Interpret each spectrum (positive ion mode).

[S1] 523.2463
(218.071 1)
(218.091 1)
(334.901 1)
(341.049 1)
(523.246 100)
Ion formula C29H40KO6+; adduct and structure open. Another ion of the same compound would help confirm this. Retention time: 1.9 min. Energy setting: 30.

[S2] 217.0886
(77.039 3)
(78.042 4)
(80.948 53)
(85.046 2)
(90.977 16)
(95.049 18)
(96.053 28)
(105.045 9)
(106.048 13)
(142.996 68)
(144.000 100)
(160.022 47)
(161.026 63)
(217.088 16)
Mass differences fit C4H8 to 161.026. Fragments with one fitting formula: 95.049 C6H7O+. Retention time: 1.5 min. Energy setting: 30.

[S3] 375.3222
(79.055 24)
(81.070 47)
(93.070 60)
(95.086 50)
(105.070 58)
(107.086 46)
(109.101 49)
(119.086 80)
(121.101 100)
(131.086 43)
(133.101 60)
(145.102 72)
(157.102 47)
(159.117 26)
Fragments with one fitting formula: 159.117 C12H15+, 157.102 C12H13+, 145.102 C11H13+, 133.101 C10H13+, 131.086 C10H11+, 121.101 C9H13+, 119.086 C9H11+, 109.101 C8H13+, 107.086 C8H11+, 105.070 C8H9+, 95.086 C7H11+, 93.070 C7H9+, 81.070 C6H9+, 79.055 C6H7+. Retention time: 1.6 min. Energy setting: 30.

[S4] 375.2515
(81.070 8) [C6H9+]
(93.070 14) [C7H9+]
(95.086 8) [C7H11+]
(105.070 14) [C8H9+]
(107.086 10) [C8H11+]
(109.101 6) [C8H13+]
(119.086 18) [C9H11+]
(121.101 18) [C9H13+]
(131.086 9) [C10H11+]
(133.101 11) [C10H13+]
(145.101 18) [C11H13+]
(157.101 12) [C12H13+]
(159.117 9) [C12H15+]
(375.251 100) [precursor]
Likely formula C21H36O4 ([M+Na]+, ion C21H36NaO4+). The spectrum may be mixed. Retention time: 1.7 min. Energy setting: 30.

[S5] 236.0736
(70.054 2)
(104.071 100)
(105.073 2)
(133.104 12)
(135.084 4)
(141.001 12) [C6H5O2S+]
(143.089 3)
(171.120 20)
(216.767 6)
(219.048 40) [C12H11O2S+]
(236.073 4) [precursor]
Tentative composition C12H14NO2S+. Another ion of the same compound would help confirm this. Retention time: 2.0 min. Energy setting: 30.

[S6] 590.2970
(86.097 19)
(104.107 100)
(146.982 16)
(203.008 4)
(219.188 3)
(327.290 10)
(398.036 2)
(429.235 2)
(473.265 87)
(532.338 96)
Fragments with one fitting formula: 104.107 C5H14NO+, 86.097 C5H12N+. Possible markers: 104.107 (choline), 86.097 (leucine or isoleucine immonium). Retention time: 1.7 min. Energy setting: 30.

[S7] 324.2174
(149.024 100) [C8H5O3+]
(160.147 3)
(205.087 14)
(218.313 6)
(222.383 3)
(318.569 3)
Ion formula C18H30NO4+; adduct and structure open. Class: Benzene and substituted derivatives. Retention time: 1.6 min. Energy setting: 30.
Ranked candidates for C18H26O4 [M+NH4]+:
Dipentyl phthalate, CCCCCOC(=O)c1ccccc1C(=O)OCCCCC, p=10%
other, p=90%

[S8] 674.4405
(86.097 8) [C5H12N+]
(125.000 4) [C2H6O4P+]
(184.074 100) [C5H15NO4P+]
(674.440 9) [precursor]
Tentative composition C35H65NO9P+. Class: Glycerophospholipids. Retention time: 1.8 min. Energy setting: 30.

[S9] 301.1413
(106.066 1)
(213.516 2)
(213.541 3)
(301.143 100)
Ion formula C16H22NaO4+; adduct and structure open. A better scan would help confirm this. Retention time: 1.9 min. Energy setting: 30.

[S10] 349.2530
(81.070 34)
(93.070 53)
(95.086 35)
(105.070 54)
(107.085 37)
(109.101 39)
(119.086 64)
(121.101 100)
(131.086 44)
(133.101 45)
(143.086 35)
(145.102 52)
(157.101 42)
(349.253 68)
Fragments with one fitting formula: 157.101 C12H13+, 145.102 C11H13+, 143.086 C11H11+, 133.101 C10H13+, 131.086 C10H11+, 121.101 C9H13+, 119.086 C9H11+, 109.101 C8H13+, 107.085 C8H11+, 105.070 C8H9+, 95.086 C7H11+, 93.070 C7H9+, 81.070 C6H9+. Retention time: 1.5 min. Energy setting: 30.

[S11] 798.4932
(86.097 8) [C5H12N+]
(125.000 4)
(184.074 100) [C5H15NO4P+]
(798.492 11) [precursor]
Tentative composition C42H73NO11P+. Retention time: 2.0 min. Energy setting: 30.

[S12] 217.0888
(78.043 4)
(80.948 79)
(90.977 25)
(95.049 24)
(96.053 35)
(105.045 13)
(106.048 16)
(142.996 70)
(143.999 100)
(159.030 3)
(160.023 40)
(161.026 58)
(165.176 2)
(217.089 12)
Mass differences fit C4H8 to 161.026. Fragments with one fitting formula: 95.049 C6H7O+. Retention time: 1.9 min. Energy setting: 30.

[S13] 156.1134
(84.081 15) [C5H10N+]
(111.092 100) [C6H11N2+]
(112.076 6) [C6H10NO+]
(156.114 19) [precursor]
Likely formula C7H13N3O ([M+H]+, ion C7H14N3O+). Class: Carboxylic acids and derivatives. Retention time: 1.9 min. Energy setting: 30.

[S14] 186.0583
(93.057 1) [C6H7N+•]
(106.065 6) [C7H8N+]
(168.048 2) [C8H10NOS+]
(186.058 100) [precursor]
Tentative composition C8H12NO2S+. This spectrum alone may not be enough to confirm it. Retention time: 1.4 min. Energy setting: 30.

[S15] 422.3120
(81.070 50) [C6H9+]
(83.086 60) [C6H11+]
(95.086 77) [C7H11+]
(97.102 43) [C7H13+]
(107.086 23) [C8H11+]
(109.101 50) [C8H13+]
(121.101 11) [C9H13+]
(133.101 11) [C10H13+]
(163.149 12) [C12H19+]
(175.148 23) [C13H19+]
(219.190 11)
(271.190 10)
(285.206 100)
(299.221 67)
Tentative composition C21H44NO7+. Another ion of the same compound would help confirm this. Retention time: 1.6 min. Energy setting: 30.

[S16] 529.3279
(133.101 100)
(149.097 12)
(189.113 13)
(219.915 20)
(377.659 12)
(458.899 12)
Formula candidates: C30H45N2O6+, score 0.29. Fragments with one fitting formula: 149.097 C10H13O+, 133.101 C10H13+. Retention time: 1.9 min. Energy setting: 30.

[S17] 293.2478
(81.070 16) [C6H9+]
(95.086 30) [C7H11+]
(109.101 14) [C8H13+]
(135.117 13) [C10H15+]
(147.117 8) [C11H15+]
(149.133 10) [C11H17+]
(161.132 8) [C12H17+]
(175.148 10) [C13H19+]
(201.164 19)
(213.782 10)
(231.211 15) [C17H27+]
(257.227 100) [C19H29+]
(275.237 56) [C19H31O+]
(293.248 14) [precursor]
Likely formula C19H32O2 ([M+H]+, ion C19H33O2+). Retention time: 1.6 min. Energy setting: 30.

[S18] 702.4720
(86.097 8) [C5H12N+]
(125.000 4) [C2H6O4P+]
(184.074 100) [C5H15NO4P+]
(702.472 8) [precursor]
Tentative composition C37H69NO9P+. Retention time: 1.6 min. Energy setting: 30.

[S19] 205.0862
(121.029 2)
(149.024 100) [C8H5O3+]
Ion formula C12H13O3+; adduct and structure open. Retention time: 1.7 min. Energy setting: 30.

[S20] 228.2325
(102.091 1) [C5H12NO+]
(116.107 1) [C6H14NO+]
(186.058 1)
(228.233 100) [precursor]
[M+H]+ of C14H29NO; a weak lead is NN-Dimethyllauramide, CCCCCCCCCCCC(=O)N(C)C or something close to it. Retention time: 1.5 min. Energy setting: 30.
Ranked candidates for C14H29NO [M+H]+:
NN-Dimethyllauramide, CCCCCCCCCCCC(=O)N(C)C, p=52%
Tetradecanamide, CCCCCCCCCCCCCC(N)=O, p=5%
other, p=43%

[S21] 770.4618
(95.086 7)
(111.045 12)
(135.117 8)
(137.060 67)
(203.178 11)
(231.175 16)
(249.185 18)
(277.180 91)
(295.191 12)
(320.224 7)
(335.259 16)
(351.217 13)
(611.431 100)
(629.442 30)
Mass differences fit C2H8NO4P to 629.442. Fragments with one fitting formula: 137.060 C8H9O2+, 135.117 C10H15+, 111.045 C6H7O2+, 95.086 C7H11+. Retention time: 1.9 min. Energy setting: 30.

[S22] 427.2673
(96.018 17)
(97.026 15) [C3H6NaO2+]
(113.021 12) [C3H6NaO3+]
(156.040 64)
(169.047 100) [C6H10NaO4+]
(211.095 10) [C9H16NaO4+]
(214.156 20)
(225.110 10) [C10H18NaO4+]
(239.126 15) [C11H20NaO4+]
(267.158 10) [C13H24NaO4+]
(282.180 15)
(297.168 11) [C14H26NaO5+]
(311.183 29) [C15H28NaO5+]
(317.180 25)
Tentative composition C21H40NaO7+. Retention time: 1.7 min. Energy setting: 30.

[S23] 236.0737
(104.071 100)
(133.104 13)
(135.084 5)
(141.000 11) [C6H5O2S+]
(171.120 21)
(219.048 60) [C12H11O2S+]
(219.169 5)
(236.072 4) [precursor]
Tentative composition C12H14NO2S+. Another ion of the same compound would help confirm this. Retention time: 1.4 min. Energy setting: 30.

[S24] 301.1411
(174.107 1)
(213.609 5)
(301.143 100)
Ion formula C16H22NaO4+; adduct and structure open. A better scan would help confirm this. Retention time: 1.7 min. Energy setting: 30.

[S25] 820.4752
(86.097 13) [C5H12N+]
(146.982 2)
(321.168 4)
(361.199 7)
(637.408 100)
(761.401 26) [C39H63NaO11P+]
(820.475 14) [precursor]
Tentative composition C42H72NNaO11P+. Retention time: 2.0 min. Energy setting: 30.

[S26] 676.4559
(86.097 7) [C5H12N+]
(125.000 3)
(184.074 100) [C5H15NO4P+]
(676.457 9) [precursor]
Tentative composition C35H67NO9P+. Retention time: 1.6 min. Energy setting: 30.

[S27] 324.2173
(88.112 2)
(126.841 2)
(138.179 3)
(149.023 100) [C8H5O3+]
(156.040 3)
(169.047 10)
(205.086 15)
(217.981 5)
(218.001 3)
(230.068 3)
Likely formula C18H26O4 ([M+NH4]+, ion C18H30NO4+). Class: Benzene and substituted derivatives. Retention time: 1.6 min. Energy setting: 30.
Ranked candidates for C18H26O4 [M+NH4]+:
1-O-butyl 2-O-hexyl benzene-1,2-dicarboxylate, CCCCCCOC(=O)c1ccccc1C(=O)OCCCC, p=12%
other, p=88%

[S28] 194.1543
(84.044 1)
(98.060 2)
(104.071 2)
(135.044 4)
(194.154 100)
Tentative composition C12H20NO+. This spectrum alone may not be enough to confirm it. Retention time: 1.4 min. Energy setting: 30.

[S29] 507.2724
(217.977 1)
(359.184 2) [C19H28NaO5+]
(507.272 100) [precursor]
Ion formula C29H40NaO6+; adduct and structure open. A better scan would help confirm this. Retention time: 1.9 min. Energy setting: 30.
Ranked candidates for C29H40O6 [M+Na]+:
CCCc1ccc(C2OC(C(O)CO)C3OC(c4ccc(CCC)cc4)OC(CCC)C3O2)cc1, p=23%
other, p=77%

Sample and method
Organism or sample type: Arabidopsis thaliana
Mass spectrometer: Thermo Q Exactive HF hybrid Orbitrap
Method: lipidomics, CSH C18, positive mode
Material: plant tissue
Study: Arabidopsis Nit1 knockout metabolomics
Accession: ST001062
